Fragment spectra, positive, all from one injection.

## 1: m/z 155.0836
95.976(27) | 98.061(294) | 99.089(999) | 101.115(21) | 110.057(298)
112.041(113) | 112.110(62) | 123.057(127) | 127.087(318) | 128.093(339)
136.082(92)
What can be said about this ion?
Neutral losses: CO to 127.087, CH4O to 123.057. Formula: undetermined. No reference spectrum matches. Retention time: 172 s.

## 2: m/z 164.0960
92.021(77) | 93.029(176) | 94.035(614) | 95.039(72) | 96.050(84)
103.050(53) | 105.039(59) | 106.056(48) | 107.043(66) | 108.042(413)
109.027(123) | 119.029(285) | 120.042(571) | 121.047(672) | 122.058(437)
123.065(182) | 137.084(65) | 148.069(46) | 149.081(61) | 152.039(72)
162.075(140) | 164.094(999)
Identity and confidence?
Best ion formula, uncertain: C7H10N5+. Retention time: 182 s.

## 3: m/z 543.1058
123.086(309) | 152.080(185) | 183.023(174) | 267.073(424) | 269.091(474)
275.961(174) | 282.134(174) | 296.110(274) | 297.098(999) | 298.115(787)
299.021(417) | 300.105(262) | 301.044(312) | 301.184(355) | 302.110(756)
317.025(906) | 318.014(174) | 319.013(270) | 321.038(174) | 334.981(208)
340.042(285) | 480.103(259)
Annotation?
Ranked ion formulas (unconfirmed): C17H27N4O12S2+ (100% of fragment height). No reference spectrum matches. Retention time: 203 s.

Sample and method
Species: Bacteria (unidentified marine isolate)
Mass spectrometer: micrOTOF-Q II
Preparation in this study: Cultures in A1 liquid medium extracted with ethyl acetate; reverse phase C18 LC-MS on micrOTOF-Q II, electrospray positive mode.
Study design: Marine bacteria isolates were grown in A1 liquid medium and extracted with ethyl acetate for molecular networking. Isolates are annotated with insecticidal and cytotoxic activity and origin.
This injection: material: bacterial culture extract; insecticidal activity class: C; method: C18 reverse phase, ESI positive, micrOTOF-Q II; extract: ethyl acetate; medium: A1 liquid medium
Project: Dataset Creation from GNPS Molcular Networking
Tags: Marine, Bacteria
